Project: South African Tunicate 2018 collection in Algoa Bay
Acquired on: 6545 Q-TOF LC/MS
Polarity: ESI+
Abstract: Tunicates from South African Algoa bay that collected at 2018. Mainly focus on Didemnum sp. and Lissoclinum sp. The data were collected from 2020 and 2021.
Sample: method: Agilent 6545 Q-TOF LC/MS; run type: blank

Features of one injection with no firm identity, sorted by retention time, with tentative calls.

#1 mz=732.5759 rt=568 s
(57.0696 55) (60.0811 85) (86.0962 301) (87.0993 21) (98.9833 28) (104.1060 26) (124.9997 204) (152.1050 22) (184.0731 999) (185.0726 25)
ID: Small ions: 86.0962 C5H12N+, 60.0811 C3H10N+, 57.0696 C4H9+.

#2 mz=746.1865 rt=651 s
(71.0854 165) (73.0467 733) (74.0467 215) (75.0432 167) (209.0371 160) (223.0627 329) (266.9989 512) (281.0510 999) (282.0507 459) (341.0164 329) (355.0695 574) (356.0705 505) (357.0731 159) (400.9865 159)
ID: Small ions: 75.0432 C3H7O2+, 71.0854 C5H11+.

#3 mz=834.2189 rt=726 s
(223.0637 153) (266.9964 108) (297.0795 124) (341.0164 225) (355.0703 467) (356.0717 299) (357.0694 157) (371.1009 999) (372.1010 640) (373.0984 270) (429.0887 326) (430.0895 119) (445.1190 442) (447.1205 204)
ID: Likely siloxane background ion. A better scan would help confirm this.

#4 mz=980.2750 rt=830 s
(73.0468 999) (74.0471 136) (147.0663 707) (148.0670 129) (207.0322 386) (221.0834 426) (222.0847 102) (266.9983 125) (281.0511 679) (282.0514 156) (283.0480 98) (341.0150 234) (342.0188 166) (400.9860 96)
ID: Likely siloxane background ion.

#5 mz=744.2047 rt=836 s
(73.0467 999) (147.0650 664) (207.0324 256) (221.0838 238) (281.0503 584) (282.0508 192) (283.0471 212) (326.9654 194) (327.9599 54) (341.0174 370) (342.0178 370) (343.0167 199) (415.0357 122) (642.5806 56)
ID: Likely siloxane background ion.

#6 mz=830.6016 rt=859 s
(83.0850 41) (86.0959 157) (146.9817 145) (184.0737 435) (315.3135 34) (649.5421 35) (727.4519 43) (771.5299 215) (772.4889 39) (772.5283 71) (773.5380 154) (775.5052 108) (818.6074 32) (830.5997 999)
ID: Tentative composition C47H86NNaO7P+. Another ion of the same compound would help confirm this.
Annotated peaks: m/z 83.0850 C6H11+ | m/z 86.0959 C5H12N+ | m/z 146.9817 C2H5NaO4P+ | m/z 771.5299 C44H77NaO7P+ | m/z 772.5283 C43H76NNaO7P+ | m/z 830.5997 C47H86NNaO7P+ precursor

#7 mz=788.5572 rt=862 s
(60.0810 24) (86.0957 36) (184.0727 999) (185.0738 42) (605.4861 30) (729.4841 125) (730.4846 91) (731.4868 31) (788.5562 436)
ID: Tentative composition C44H80NNaO7P+.
Annotated peaks: m/z 729.4841 C41H71NaO7P+ | m/z 788.5562 C44H80NNaO7P+ precursor

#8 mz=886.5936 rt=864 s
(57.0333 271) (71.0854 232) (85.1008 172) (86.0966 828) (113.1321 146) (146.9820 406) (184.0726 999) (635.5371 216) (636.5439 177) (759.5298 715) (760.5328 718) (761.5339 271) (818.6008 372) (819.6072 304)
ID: Tentative composition C49H86NNaO9P+. Another ion of the same compound would help confirm this.
Annotated peaks: m/z 57.0333 C3H5O+ | m/z 71.0854 C5H11+ | m/z 85.1008 C6H13+ | m/z 86.0966 C5H12N+ | m/z 113.1321 C8H17+ | m/z 146.9820 C2H5NaO4P+
